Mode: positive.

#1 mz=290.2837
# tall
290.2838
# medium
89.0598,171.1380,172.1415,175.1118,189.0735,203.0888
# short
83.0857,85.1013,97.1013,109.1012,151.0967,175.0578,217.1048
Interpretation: Low-mass fragments fit 109.1012 C8H13+, 97.1013 C7H13+, 89.0598 C4H9O2+, 85.1013 C6H13+, 83.0857 C6H11+. Commonly read as 89.0598 (polyethylene glycol unit), though other structures fit. RT = 10.2 min

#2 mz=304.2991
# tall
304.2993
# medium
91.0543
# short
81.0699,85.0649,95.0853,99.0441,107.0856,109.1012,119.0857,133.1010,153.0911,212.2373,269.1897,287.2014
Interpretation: Ion formula probably C21H38N+. RT = 10.2 min.
Annotated peaks: m/z 304.2993 precursor; m/z 212.2373 C14H30N+; m/z 133.1010 C10H13+; m/z 119.0857 C9H11+; m/z 109.1012 C8H13+; m/z 107.0856 C8H11+; m/z 95.0853 C7H11+; m/z 91.0543 C7H7+; m/z 81.0699 C6H9+

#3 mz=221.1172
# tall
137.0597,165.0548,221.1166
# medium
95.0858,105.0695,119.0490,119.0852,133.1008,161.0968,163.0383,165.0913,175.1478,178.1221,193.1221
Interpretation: Ion formula C13H17O3+; adduct and structure open. This scan alone may not settle the call. RT = 10.2 min.
Annotated peaks: m/z 221.1166 precursor; m/z 193.1221 C12H17O2+; m/z 165.0913 C10H13O2+; m/z 165.0548 C9H9O3+; m/z 163.0383 C9H7O3+; m/z 161.0968 C11H13O+; m/z 137.0597 C8H9O2+; m/z 133.1008 C10H13+; m/z 119.0852 C9H11+; m/z 119.0490 C8H7O+; m/z 105.0695 C8H9+; m/z 95.0858 C7H11+

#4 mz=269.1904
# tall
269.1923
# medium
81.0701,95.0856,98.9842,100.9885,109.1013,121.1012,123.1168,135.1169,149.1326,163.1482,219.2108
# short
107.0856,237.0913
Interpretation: Ion formula probably C19H25O+. RT = 10.2 min.
Annotated peaks: m/z 269.1923 precursor; m/z 163.1482 C12H19+; m/z 149.1326 C11H17+; m/z 135.1169 C10H15+; m/z 123.1168 C9H15+; m/z 121.1012 C9H13+; m/z 109.1013 C8H13+; m/z 107.0856 C8H11+; m/z 95.0856 C7H11+; m/z 81.0701 C6H9+

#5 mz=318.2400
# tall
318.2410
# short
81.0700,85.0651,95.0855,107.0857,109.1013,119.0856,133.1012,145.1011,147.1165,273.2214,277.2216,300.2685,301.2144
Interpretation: Tentatively the lipid FA 18:2;O amide (C18H33NO2, [M+Na]+). Another ion of the same compound would help confirm this. RT = 10.3 min.
Annotated peaks: m/z 318.2410 precursor; m/z 301.2144 C18H30NaO2+; m/z 147.1165 C11H15+; m/z 145.1011 C11H13+; m/z 133.1012 C10H13+; m/z 119.0856 C9H11+; m/z 109.1013 C8H13+; m/z 107.0857 C8H11+; m/z 95.0855 C7H11+; m/z 85.0651 C5H9O+; m/z 81.0700 C6H9+

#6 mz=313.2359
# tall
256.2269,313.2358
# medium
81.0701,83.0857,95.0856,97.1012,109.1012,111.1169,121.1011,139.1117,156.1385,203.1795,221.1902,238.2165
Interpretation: Ion formula probably C18H33O4+. This scan alone may not settle the call. RT = 10.3 min.
Annotated peaks: m/z 313.2358 precursor; m/z 221.1902 C15H25O+; m/z 203.1795 C15H23+; m/z 139.1117 C9H15O+; m/z 121.1011 C9H13+; m/z 111.1169 C8H15+; m/z 109.1012 C8H13+; m/z 97.1012 C7H13+; m/z 95.0856 C7H11+; m/z 83.0857 C6H11+; m/z 81.0701 C6H9+

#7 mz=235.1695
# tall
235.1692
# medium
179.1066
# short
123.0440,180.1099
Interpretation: Likely 3,5-Ditert-butyl-4-hydroxybenzaldehyde, CC(C)(C)c1cc(C=O)cc(C(C)(C)C)c1O (C15H22O2, [M+H]+). RT = 10.3 min.
Structure candidates for C15H22O2 [M+H]+, most likely first: 3,5-Ditert-butyl-4-hydroxybenzaldehyde, CC(C)(C)c1cc(C=O)cc(C(C)(C)C)c1O (0.82); 3,5-Di-tert-butylsalicylaldehyde, CC(C)(C)c1cc(C=O)c(O)c(C(C)(C)C)c1 (0.05); not listed (0.13)
Annotated peaks: m/z 235.1692 precursor; m/z 179.1066 C11H15O2+ from *c1cc(C=O)cc(C(C)(C)C)c1O; m/z 123.0440 C7H7O2+

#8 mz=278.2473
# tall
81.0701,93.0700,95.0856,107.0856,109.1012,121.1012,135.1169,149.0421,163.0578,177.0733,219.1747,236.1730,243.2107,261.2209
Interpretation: Tentatively the lipid FA 18:3 amide (C18H31NO, [M+H]+). RT = 10.4 min.
Annotated peaks: m/z 261.2209 C18H29O+; m/z 243.2107 C18H27+; m/z 219.1747 C15H23O+; m/z 135.1169 C10H15+; m/z 121.1012 C9H13+; m/z 109.1012 C8H13+; m/z 107.0856 C8H11+; m/z 95.0856 C7H11+; m/z 93.0700 C7H9+; m/z 81.0701 C6H9+

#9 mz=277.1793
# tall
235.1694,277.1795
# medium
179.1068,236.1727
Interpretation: Ion C17H25O3+, likely [M+H]+ of C17H24O3; structure open. RT = 10.4 min.
Structure candidates for C17H24O3 [M+H]+, most likely first: (3,6-ditert-butyl-2-formylphenyl) acetate, CC(=O)Oc1c(C(C)(C)C)ccc(C(C)(C)C)c1C=O (0.09); (2,6-ditert-butyl-4-formylphenyl) acetate, CC(=O)Oc1c(C(C)(C)C)cc(C=O)cc1C(C)(C)C (0.04); CC(=O)OC=C1C=C(C(C)(C)C)C(=O)C(C(C)(C)C)=C1 (0.03); not listed (0.84)
Annotated peaks: m/z 277.1795 precursor; m/z 235.1694 C15H23O2+; m/z 179.1068 C11H15O2+

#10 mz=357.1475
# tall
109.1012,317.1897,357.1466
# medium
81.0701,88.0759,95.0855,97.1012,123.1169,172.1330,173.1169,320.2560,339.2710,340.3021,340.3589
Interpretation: Low-mass fragments fit 123.1169 C9H15+, 109.1012 C8H13+, 97.1012 C7H13+, 95.0855 C7H11+, 88.0759 C4H10NO+, 81.0701 C6H9+. RT = 10.5 min

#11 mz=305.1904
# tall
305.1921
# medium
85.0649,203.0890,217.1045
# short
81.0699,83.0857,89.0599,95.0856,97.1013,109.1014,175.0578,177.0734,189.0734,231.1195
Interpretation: Low-mass fragments fit 109.1014 C8H13+, 97.1013 C7H13+, 95.0856 C7H11+, 89.0599 C4H9O2+, 83.0857 C6H11+, 81.0699 C6H9+. Commonly read as 89.0599 (polyethylene glycol unit), though other structures fit. RT = 10.5 min

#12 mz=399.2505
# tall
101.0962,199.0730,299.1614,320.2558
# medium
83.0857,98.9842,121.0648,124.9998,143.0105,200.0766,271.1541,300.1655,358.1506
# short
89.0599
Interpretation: Likely Tri(butoxyethyl)phosphate, CCCCOCCOP(=O)(OCCOCCCC)OCCOCCCC (C18H39O7P, [M+H]+). Likely class: Organic phosphoric acids and derivatives. RT = 10.5 min.
Structure candidates for C18H39O7P [M+H]+, most likely first: Tri(butoxyethyl)phosphate, CCCCOCCOP(=O)(OCCOCCCC)OCCOCCCC (0.90); not listed (0.10)
Annotated peaks: m/z 299.1614 C12H28O6P+ from *OP(=O)(OCCOCCCC)OCCOCCCC; m/z 199.0730 C6H16O5P+; m/z 143.0105 C2H8O5P+; m/z 124.9998 C2H6O4P+; m/z 121.0648 C8H9O+; m/z 101.0962 C6H13O+ from *CCOCCCC; m/z 98.9842 H4O4P+; m/z 89.0599 C4H9O2+; m/z 83.0857 C6H11+

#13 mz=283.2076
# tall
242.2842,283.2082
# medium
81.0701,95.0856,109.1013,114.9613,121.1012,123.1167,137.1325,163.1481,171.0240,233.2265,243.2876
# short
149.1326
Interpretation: Low-mass fragments fit 163.1481 C12H19+, 149.1326 C11H17+, 137.1325 C10H17+, 123.1167 C9H15+, 121.1012 C9H13+, 109.1013 C8H13+, 95.0856 C7H11+, 81.0701 C6H9+. RT = 10.5 min

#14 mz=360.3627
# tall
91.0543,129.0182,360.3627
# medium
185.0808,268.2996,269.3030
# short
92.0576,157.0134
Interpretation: [M]+ of C25H46N; probably Cetalkonium, CCCCCCCCCCCCCCCC[N+](C)(C)Cc1ccccc1 or a near isomer. Likely class: Benzene and substituted derivatives. RT = 10.6 min.
Structure candidates for C25H46N [M]+, most likely first: Cetalkonium, CCCCCCCCCCCCCCCC[N+](C)(C)Cc1ccccc1 (0.90); not listed (0.10)
Annotated peaks: m/z 360.3627 precursor; m/z 268.2996 C18H38N+; m/z 91.0543 C7H7+

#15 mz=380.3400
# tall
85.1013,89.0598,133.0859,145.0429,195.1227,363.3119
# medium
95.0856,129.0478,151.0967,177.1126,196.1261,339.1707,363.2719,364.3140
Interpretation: Low-mass fragments fit 95.0856 C7H11+, 89.0598 C4H9O2+, 85.1013 C6H13+. Commonly read as 89.0598 (polyethylene glycol unit), though other structures fit. RT = 10.6 min

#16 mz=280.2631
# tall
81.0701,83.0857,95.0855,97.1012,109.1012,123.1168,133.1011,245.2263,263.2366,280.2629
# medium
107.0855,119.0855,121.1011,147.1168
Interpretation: Likely the lipid FA 18:2 amide (C18H33NO, [M+H]+). RT = 10.6 min.
Annotated peaks: m/z 280.2629 precursor; m/z 263.2366 C18H31O+; m/z 245.2263 C18H29+; m/z 147.1168 C11H15+; m/z 133.1011 C10H13+; m/z 123.1168 C9H15+; m/z 121.1011 C9H13+; m/z 119.0855 C9H11+; m/z 109.1012 C8H13+; m/z 107.0855 C8H11+; m/z 97.1012 C7H13+; m/z 95.0855 C7H11+; m/z 83.0857 C6H11+; m/z 81.0701 C6H9+

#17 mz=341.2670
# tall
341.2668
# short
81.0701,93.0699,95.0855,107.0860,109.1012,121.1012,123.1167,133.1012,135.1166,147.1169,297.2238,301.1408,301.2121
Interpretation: Ion formula C18H38NaO4+; adduct and structure open. Likely class: Organooxygen compounds. Another ion of the same compound would help confirm this. RT = 10.6 min.
Annotated peaks: m/z 341.2668 precursor; m/z 147.1169 C11H15+; m/z 135.1166 C10H15+; m/z 133.1012 C10H13+; m/z 123.1167 C9H15+; m/z 121.1012 C9H13+; m/z 109.1012 C8H13+; m/z 107.0860 C8H11+; m/z 95.0855 C7H11+; m/z 93.0699 C7H9+; m/z 81.0701 C6H9+

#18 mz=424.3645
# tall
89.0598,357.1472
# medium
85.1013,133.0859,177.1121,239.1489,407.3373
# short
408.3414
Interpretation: Ion formula C22H50NO6+; adduct and structure open. Likely class: Organooxygen compounds. RT = 10.6 min.
Annotated peaks: m/z 407.3373 C22H47O6+; m/z 239.1489 C10H23O6+; m/z 85.1013 C6H13+

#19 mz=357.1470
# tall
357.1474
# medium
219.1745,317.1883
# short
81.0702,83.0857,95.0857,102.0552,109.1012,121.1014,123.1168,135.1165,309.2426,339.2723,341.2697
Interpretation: Low-mass fragments fit 135.1165 C10H15+, 123.1168 C9H15+, 121.1014 C9H13+, 109.1012 C8H13+, 102.0552 C4H8NO2+, 95.0857 C7H11+, 83.0857 C6H11+, 81.0702 C6H9+. RT = 10.7 min

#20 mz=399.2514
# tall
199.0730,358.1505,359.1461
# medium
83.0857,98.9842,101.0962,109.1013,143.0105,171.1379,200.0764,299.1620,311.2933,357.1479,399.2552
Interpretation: Ion formula C18H40O7P+; adduct and structure open. Much of the strong signal is not assigned to this ion. RT = 10.7 min

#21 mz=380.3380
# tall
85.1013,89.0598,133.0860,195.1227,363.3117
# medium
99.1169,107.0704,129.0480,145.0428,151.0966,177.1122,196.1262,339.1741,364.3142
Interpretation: [M+NH4]+ of C20H42O5; probably 3,6,9,12-Tetraoxatetracosan-1-ol, CCCCCCCCCCCCOCCOCCOCCOCCO or a near isomer. Likely class: Organooxygen compounds. RT = 10.7 min.
Structure candidates for C20H42O5 [M+NH4]+, most likely first: 3,6,9,12-Tetraoxatetracosan-1-ol, CCCCCCCCCCCCOCCOCCOCCOCCO (0.81); 2-[2-[2-[2-(3-methylundecoxy)ethoxy]ethoxy]ethoxy]ethanol, CCCCCCCCC(C)CCOCCOCCOCCOCCO (0.06); not listed (0.13)
Annotated peaks: m/z 363.3117 C20H43O5+; m/z 195.1227 C8H19O5+; m/z 151.0966 C6H15O4+; m/z 107.0704 C4H11O3+; m/z 99.1169 C7H15+; m/z 85.1013 C6H13+

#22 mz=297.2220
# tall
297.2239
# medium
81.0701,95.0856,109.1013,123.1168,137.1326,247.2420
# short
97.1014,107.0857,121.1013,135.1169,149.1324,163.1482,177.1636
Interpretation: Low-mass fragments fit 163.1482 C12H19+, 149.1324 C11H17+, 137.1326 C10H17+, 135.1169 C10H15+, 123.1168 C9H15+, 121.1013 C9H13+, 109.1013 C8H13+, 107.0857 C8H11+, 97.1014 C7H13+, 95.0856 C7H11+, 81.0701 C6H9+. Tentative formulas, best first: C21H29O+ 0.45. RT = 10.7 min

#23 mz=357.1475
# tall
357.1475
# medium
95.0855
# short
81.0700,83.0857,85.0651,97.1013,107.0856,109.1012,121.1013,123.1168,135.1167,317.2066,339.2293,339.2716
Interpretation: Low-mass fragments fit 135.1167 C10H15+, 123.1168 C9H15+, 121.1013 C9H13+, 109.1012 C8H13+, 107.0856 C8H11+, 97.1013 C7H13+, 95.0855 C7H11+, 83.0857 C6H11+, 81.0700 C6H9+. RT = 10.8 min

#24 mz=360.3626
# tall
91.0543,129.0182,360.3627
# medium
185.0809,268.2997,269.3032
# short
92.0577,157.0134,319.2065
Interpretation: Ion formula C25H46N+; adduct and structure open. RT = 10.8 min

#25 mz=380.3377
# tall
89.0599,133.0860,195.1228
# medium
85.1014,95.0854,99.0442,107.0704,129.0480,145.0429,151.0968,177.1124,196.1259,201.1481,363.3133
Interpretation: [M+NH4]+ of C20H42O5; a weak lead is 3,6,9,12-Tetraoxatetracosan-1-ol, CCCCCCCCCCCCOCCOCCOCCOCCO or something close to it. Likely class: Organooxygen compounds. RT = 10.8 min.
Structure candidates for C20H42O5 [M+NH4]+, most likely first: 3,6,9,12-Tetraoxatetracosan-1-ol, CCCCCCCCCCCCOCCOCCOCCOCCO (0.66); 2-[2-[2-(2-dodecan-2-yloxyethoxy)ethoxy]ethoxy]ethanol, CCCCCCCCCCC(C)OCCOCCOCCOCCO (0.09); 2-[2-[2-(2-dodecan-3-yloxyethoxy)ethoxy]ethoxy]ethanol, CCCCCCCCCC(CC)OCCOCCOCCOCCO (0.06); not listed (0.19)
Annotated peaks: m/z 363.3133 C20H43O5+; m/z 201.1481 C11H21O3+; m/z 195.1228 C8H19O5+; m/z 151.0968 C6H15O4+; m/z 107.0704 C4H11O3+; m/z 99.0442 C5H7O2+; m/z 95.0854 C7H11+; m/z 85.1014 C6H13+

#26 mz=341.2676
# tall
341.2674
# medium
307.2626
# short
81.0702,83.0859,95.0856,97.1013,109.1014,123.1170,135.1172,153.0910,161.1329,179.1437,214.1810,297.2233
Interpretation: Ion formula probably C20H37O4+. This scan alone may not settle the call. RT = 10.8 min.
Annotated peaks: m/z 341.2674 precursor; m/z 179.1437 C12H19O+; m/z 161.1329 C12H17+; m/z 153.0910 C9H13O2+; m/z 135.1172 C10H15+; m/z 123.1170 C9H15+; m/z 109.1014 C8H13+; m/z 97.1013 C7H13+; m/z 95.0856 C7H11+; m/z 83.0859 C6H11+; m/z 81.0702 C6H9+

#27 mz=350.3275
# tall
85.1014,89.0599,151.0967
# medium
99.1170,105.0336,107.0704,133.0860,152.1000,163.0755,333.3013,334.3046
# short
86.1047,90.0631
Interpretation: [M+NH4]+ of C19H40O4; a weak lead is 2-[2-(2-tridecoxyethoxy)ethoxy]ethanol, CCCCCCCCCCCCCOCCOCCOCCO or something close to it. Likely class: Organooxygen compounds. RT = 10.9 min.
Structure candidates for C19H40O4 [M+NH4]+, most likely first: 2-[2-(2-tridecoxyethoxy)ethoxy]ethanol, CCCCCCCCCCCCCOCCOCCOCCO (0.56); not listed (0.44)
Annotated peaks: m/z 333.3013 C19H41O4+; m/z 151.0967 C6H15O4+; m/z 107.0704 C4H11O3+; m/z 99.1170 C7H15+; m/z 85.1014 C6H13+

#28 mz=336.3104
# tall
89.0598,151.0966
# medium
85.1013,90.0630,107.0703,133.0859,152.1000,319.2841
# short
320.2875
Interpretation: [M+NH4]+ of C18H38O4; probably Triethylene Glycol Monododecyl Ether, CCCCCCCCCCCCOCCOCCOCCO or a near isomer. Likely class: Organooxygen compounds. RT = 10.9 min.
Structure candidates for C18H38O4 [M+NH4]+, most likely first: Triethylene Glycol Monododecyl Ether, CCCCCCCCCCCCOCCOCCOCCO (0.72); 2-[2-[2-(10-methylundecoxy)ethoxy]ethoxy]ethanol, CC(C)CCCCCCCCCOCCOCCOCCO (0.06); 2-[2-[2-(3-methylundecoxy)ethoxy]ethoxy]ethanol, CCCCCCCCC(C)CCOCCOCCOCCO (0.05); 2-[2-[2-(9-methylundecoxy)ethoxy]ethoxy]ethanol, CCC(C)CCCCCCCCOCCOCCOCCO (0.04); 2-[2-[2-(5-methylundecoxy)ethoxy]ethoxy]ethanol, CCCCCCC(C)CCCCOCCOCCOCCO (0.03); not listed (0.10)
Annotated peaks: m/z 319.2841 C18H39O4+; m/z 151.0966 C6H15O4+; m/z 107.0703 C4H11O3+; m/z 85.1013 C6H13+

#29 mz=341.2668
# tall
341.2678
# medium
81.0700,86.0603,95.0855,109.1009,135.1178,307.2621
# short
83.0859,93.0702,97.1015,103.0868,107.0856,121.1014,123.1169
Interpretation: Ion formula probably C20H37O4+. The call may need more than this one scan. RT = 10.9 min.
Annotated peaks: m/z 341.2678 precursor; m/z 135.1178 C10H15+; m/z 123.1169 C9H15+; m/z 121.1014 C9H13+; m/z 109.1009 C8H13+; m/z 107.0856 C8H11+; m/z 97.1015 C7H13+; m/z 95.0855 C7H11+; m/z 93.0702 C7H9+; m/z 83.0859 C6H11+; m/z 81.0700 C6H9+

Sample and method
Source given for the study: environmental samples
Instrument: Q Exactive
Preparation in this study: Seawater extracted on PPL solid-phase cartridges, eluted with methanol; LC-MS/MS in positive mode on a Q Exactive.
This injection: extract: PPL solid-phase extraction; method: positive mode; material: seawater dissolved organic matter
Data set: Marine DOM Hawaii K-Bay Survey
Tags: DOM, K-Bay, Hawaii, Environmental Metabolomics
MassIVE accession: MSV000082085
